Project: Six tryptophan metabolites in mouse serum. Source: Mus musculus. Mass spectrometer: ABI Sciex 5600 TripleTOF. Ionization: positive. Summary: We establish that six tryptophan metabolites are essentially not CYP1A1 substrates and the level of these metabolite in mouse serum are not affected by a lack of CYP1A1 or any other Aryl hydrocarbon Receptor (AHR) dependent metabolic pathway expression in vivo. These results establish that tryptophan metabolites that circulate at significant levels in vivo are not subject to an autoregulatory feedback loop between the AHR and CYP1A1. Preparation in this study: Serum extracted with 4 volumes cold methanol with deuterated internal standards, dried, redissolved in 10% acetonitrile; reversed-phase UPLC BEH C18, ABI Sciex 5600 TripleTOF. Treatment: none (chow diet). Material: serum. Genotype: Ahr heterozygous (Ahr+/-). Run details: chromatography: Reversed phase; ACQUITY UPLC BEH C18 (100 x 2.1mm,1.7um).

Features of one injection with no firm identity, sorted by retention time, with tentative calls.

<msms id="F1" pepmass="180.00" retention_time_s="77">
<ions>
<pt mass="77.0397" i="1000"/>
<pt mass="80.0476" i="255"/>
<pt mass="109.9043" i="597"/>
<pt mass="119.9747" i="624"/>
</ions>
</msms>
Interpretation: Reads as inorganic or metal-containing ion. A better scan would help confirm this. Estimated probability 0.78.

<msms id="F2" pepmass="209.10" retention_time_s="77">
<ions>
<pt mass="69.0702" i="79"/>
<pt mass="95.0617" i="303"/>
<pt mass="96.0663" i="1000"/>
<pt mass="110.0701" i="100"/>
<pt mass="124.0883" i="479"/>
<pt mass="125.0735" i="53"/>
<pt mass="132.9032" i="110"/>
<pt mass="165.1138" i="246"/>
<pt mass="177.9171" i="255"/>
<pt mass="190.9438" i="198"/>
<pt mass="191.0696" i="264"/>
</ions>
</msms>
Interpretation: Reads as inorganic or metal-containing ion. A better scan would help confirm this. Estimated probability 0.78.

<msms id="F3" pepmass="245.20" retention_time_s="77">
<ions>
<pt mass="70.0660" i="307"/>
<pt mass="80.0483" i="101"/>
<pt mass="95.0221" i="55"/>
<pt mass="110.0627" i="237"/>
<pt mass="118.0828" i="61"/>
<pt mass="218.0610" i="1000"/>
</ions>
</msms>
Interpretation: Reads as inorganic or metal-containing ion. A better scan would help confirm this. Estimated probability 0.78.

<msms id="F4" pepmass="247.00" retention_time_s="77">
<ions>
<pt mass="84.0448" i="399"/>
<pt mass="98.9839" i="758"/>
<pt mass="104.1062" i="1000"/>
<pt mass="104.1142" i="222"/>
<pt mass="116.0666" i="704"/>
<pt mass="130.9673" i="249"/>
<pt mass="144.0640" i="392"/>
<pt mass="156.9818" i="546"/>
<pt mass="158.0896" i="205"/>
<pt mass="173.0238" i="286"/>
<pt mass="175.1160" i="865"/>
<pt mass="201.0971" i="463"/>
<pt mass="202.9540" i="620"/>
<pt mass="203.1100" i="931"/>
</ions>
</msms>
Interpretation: Reads as inorganic or metal-containing ion. A better scan would help confirm this. Estimated probability 0.78.

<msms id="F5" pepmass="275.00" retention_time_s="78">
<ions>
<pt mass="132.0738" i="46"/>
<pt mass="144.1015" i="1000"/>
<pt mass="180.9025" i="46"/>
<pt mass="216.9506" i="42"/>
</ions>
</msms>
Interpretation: Reads as inorganic or metal-containing ion. A better scan would help confirm this. Estimated probability 0.78.

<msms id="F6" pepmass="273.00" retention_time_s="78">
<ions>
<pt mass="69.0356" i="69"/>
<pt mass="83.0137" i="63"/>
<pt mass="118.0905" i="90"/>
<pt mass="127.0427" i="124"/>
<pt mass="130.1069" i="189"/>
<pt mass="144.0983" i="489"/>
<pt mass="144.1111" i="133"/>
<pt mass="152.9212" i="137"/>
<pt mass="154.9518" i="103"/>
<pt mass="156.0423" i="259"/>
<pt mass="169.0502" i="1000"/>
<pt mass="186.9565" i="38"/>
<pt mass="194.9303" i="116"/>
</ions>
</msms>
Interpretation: Reads as inorganic or metal-containing ion. A better scan would help confirm this. Estimated probability 0.78.

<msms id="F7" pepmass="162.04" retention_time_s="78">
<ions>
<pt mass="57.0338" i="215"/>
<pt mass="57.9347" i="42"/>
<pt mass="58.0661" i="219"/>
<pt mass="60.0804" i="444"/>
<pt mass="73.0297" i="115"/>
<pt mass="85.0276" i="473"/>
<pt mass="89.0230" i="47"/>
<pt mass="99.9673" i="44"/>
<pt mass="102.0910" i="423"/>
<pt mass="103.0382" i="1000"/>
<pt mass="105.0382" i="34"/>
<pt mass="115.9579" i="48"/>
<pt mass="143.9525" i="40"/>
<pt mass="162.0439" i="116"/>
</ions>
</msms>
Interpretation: Small ions: 57.0338 C3H5O+. The spectrum may be mixed.

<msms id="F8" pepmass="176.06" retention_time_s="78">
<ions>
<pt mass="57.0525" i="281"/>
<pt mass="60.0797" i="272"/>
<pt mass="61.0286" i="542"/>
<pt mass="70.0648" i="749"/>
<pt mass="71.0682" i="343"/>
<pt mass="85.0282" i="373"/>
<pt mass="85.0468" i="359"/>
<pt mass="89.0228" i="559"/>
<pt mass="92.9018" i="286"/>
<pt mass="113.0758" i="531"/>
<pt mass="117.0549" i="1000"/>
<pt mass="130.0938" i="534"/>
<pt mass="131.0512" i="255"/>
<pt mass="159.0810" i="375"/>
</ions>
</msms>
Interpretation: Reads as inorganic or metal-containing ion. A better scan would help confirm this. Estimated probability 0.78.

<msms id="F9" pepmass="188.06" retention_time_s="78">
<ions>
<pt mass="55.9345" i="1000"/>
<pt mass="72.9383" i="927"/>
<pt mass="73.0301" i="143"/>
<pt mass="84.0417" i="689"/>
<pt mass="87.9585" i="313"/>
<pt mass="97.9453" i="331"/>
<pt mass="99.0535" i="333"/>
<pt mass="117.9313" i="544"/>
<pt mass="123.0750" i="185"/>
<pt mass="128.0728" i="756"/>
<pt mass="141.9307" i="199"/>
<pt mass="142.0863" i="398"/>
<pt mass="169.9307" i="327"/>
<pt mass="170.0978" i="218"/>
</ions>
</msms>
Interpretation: Reads as inorganic or metal-containing ion. A better scan would help confirm this. Estimated probability 0.78.

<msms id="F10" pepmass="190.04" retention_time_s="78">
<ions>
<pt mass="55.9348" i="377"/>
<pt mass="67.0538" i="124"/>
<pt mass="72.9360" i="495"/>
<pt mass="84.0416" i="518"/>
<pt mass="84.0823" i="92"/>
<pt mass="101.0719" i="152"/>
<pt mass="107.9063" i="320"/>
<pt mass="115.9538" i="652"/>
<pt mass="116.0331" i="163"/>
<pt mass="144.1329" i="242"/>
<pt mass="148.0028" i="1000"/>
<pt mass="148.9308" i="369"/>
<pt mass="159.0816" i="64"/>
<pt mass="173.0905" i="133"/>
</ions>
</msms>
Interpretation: Reads as inorganic or metal-containing ion. A better scan would help confirm this. Estimated probability 0.78.

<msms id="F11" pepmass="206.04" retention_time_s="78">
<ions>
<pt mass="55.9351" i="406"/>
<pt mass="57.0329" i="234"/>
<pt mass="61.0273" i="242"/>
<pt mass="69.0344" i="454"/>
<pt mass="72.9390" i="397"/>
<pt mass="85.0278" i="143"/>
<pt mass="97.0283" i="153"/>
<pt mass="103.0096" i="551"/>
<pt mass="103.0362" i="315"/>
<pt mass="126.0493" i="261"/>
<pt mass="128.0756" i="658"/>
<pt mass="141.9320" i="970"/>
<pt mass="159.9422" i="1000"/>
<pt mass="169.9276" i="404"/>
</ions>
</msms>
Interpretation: Reads as inorganic or metal-containing ion. A better scan would help confirm this. Estimated probability 0.78. The spectrum may be mixed.

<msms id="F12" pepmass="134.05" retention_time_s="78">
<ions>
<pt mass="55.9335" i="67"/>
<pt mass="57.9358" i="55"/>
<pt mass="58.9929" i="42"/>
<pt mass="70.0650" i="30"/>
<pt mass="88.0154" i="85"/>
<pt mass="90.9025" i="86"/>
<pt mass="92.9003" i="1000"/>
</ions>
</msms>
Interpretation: Reads as inorganic or metal-containing ion. A better scan would help confirm this. Estimated probability 0.78. The spectrum may be mixed.

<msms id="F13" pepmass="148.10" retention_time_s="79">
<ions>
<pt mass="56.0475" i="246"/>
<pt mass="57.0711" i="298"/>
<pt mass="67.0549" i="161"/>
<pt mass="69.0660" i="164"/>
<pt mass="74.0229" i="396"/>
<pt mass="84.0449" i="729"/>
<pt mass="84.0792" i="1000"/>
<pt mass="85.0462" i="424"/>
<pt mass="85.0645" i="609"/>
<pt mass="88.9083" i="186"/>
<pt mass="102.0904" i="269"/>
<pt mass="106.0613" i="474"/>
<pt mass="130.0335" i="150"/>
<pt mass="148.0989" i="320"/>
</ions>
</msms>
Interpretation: Reads as inorganic or metal-containing ion. A better scan would help confirm this. Estimated probability 0.78.

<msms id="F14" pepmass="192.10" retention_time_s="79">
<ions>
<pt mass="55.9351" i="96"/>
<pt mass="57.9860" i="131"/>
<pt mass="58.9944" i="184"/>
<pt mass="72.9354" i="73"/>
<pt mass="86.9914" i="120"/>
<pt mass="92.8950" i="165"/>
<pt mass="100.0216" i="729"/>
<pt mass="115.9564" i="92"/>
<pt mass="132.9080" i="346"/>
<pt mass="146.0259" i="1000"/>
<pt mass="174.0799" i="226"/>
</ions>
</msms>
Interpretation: Reads as inorganic or metal-containing ion. A better scan would help confirm this. Estimated probability 0.78.

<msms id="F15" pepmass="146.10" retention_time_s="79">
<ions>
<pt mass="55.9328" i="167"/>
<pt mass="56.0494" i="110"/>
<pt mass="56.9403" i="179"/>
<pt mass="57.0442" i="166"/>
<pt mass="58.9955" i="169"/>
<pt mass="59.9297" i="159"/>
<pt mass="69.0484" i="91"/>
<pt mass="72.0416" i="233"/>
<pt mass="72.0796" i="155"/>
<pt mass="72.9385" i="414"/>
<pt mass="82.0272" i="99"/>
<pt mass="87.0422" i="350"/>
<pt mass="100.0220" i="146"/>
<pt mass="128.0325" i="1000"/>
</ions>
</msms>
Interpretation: Reads as inorganic or metal-containing ion. A better scan would help confirm this. Estimated probability 0.78.

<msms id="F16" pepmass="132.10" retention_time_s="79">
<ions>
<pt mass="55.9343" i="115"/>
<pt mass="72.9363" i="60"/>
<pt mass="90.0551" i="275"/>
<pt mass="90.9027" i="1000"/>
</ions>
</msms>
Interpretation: Unassigned.

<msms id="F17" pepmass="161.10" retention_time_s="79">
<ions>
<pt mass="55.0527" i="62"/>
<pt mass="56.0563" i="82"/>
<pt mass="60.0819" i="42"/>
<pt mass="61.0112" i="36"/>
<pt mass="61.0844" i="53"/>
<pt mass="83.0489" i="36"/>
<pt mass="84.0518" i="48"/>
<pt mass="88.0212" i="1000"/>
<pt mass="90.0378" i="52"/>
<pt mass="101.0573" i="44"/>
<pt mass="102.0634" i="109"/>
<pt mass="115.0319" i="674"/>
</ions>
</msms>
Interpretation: Reads as inorganic or metal-containing ion. A better scan would help confirm this. Estimated probability 0.78.

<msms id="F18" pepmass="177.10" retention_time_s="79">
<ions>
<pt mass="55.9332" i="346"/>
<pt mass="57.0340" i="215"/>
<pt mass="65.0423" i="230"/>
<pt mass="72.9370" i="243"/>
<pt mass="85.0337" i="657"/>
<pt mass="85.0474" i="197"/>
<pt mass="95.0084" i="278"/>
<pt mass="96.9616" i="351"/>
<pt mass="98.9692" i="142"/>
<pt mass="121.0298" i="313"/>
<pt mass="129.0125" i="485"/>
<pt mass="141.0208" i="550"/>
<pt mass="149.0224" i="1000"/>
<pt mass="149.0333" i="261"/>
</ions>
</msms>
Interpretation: Reads as inorganic or metal-containing ion. A better scan would help confirm this. Estimated probability 0.78.

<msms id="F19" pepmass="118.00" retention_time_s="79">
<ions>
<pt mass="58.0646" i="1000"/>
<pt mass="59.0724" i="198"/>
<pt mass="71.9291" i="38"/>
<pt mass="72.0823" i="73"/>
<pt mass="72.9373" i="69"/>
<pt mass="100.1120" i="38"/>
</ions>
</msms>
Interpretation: Reads as inorganic or metal-containing ion. A better scan would help confirm this. Estimated probability 0.78.

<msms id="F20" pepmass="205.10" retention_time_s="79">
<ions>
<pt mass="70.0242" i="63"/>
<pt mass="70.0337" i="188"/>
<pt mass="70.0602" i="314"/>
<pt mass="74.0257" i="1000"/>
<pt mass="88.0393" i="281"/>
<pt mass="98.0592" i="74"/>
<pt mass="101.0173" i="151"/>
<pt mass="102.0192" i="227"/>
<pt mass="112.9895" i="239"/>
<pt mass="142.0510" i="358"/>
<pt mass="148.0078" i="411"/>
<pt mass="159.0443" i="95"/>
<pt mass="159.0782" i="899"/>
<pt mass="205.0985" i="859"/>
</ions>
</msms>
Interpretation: Reads as inorganic or metal-containing ion. A better scan would help confirm this. Estimated probability 0.78.

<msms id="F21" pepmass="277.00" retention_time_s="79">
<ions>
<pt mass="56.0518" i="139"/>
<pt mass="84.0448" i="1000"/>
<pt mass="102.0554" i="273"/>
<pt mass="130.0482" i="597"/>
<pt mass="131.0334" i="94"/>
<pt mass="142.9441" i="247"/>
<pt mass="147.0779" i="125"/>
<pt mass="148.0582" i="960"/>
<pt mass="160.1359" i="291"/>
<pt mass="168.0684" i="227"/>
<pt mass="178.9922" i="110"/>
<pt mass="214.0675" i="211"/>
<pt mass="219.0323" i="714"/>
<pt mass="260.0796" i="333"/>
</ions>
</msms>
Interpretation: Reads as inorganic or metal-containing ion. A better scan would help confirm this. Estimated probability 0.78.

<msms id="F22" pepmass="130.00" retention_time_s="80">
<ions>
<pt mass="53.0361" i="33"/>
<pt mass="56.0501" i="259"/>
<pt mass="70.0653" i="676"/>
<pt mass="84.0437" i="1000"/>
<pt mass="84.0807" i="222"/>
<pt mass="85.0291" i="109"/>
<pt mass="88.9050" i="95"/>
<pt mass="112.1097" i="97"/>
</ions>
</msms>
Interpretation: Reads as inorganic or metal-containing ion. A better scan would help confirm this. Estimated probability 0.78.

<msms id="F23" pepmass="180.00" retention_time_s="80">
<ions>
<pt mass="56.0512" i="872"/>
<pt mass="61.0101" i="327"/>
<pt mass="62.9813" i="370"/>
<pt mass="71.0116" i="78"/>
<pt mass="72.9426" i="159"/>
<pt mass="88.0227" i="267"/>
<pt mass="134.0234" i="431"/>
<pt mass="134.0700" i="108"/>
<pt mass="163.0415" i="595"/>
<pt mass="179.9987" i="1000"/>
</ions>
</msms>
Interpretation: Reads as inorganic or metal-containing ion. A better scan would help confirm this. Estimated probability 0.78.

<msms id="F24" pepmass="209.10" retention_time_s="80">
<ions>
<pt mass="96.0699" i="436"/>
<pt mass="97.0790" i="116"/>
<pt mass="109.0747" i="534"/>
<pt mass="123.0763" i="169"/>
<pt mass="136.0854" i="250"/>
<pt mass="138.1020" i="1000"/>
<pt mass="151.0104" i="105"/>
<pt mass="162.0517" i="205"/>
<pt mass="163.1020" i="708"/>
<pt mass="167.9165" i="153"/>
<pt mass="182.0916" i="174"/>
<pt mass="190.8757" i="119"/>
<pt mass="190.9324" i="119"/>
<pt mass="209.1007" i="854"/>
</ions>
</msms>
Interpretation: Reads as inorganic or metal-containing ion. A better scan would help confirm this. Estimated probability 0.78.

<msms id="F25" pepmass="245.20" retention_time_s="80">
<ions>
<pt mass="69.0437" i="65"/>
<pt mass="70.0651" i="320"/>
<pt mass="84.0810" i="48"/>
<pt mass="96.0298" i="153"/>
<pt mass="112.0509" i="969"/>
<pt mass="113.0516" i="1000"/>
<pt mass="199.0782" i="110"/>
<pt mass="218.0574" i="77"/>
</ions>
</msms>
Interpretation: Reads as inorganic or metal-containing ion. A better scan would help confirm this. Estimated probability 0.78.

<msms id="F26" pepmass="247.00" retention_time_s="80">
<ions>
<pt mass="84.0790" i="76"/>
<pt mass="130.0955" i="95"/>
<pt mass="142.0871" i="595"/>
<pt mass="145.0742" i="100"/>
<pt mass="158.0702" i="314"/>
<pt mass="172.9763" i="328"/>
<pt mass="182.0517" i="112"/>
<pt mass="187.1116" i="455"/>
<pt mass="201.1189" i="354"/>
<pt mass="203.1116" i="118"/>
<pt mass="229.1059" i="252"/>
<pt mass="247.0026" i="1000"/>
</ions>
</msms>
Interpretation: Reads as inorganic or metal-containing ion. A better scan would help confirm this. Estimated probability 0.78.

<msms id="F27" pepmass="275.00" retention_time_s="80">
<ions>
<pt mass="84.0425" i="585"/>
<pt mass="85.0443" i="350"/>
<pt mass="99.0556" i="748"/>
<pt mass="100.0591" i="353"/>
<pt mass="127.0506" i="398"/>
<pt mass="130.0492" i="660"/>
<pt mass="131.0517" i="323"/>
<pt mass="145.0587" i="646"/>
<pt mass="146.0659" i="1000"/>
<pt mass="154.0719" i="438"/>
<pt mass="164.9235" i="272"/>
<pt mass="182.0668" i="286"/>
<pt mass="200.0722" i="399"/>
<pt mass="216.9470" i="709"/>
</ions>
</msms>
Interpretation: Reads as inorganic or metal-containing ion. A better scan would help confirm this. Estimated probability 0.78.

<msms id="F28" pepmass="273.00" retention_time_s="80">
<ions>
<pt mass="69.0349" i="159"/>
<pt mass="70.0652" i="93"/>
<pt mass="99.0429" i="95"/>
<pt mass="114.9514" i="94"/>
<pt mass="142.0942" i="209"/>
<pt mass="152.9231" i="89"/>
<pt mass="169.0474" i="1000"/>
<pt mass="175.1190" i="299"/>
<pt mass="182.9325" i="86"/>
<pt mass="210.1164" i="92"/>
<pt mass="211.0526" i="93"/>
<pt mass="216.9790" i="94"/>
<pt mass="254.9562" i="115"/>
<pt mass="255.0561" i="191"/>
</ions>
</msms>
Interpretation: Reads as inorganic or metal-containing ion. A better scan would help confirm this. Estimated probability 0.78.

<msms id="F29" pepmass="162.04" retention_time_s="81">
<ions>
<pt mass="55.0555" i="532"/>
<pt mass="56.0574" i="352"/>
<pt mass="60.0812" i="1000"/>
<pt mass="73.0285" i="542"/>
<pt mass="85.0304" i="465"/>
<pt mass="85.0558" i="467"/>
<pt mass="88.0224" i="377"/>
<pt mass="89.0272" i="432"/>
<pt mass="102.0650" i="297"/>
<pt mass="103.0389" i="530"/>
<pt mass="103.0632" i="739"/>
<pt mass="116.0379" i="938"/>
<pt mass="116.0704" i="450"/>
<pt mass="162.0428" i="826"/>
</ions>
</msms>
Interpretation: Small ions: 103.0389 C4H7O3+, 73.0285 C3H5O2+. The spectrum may be mixed.
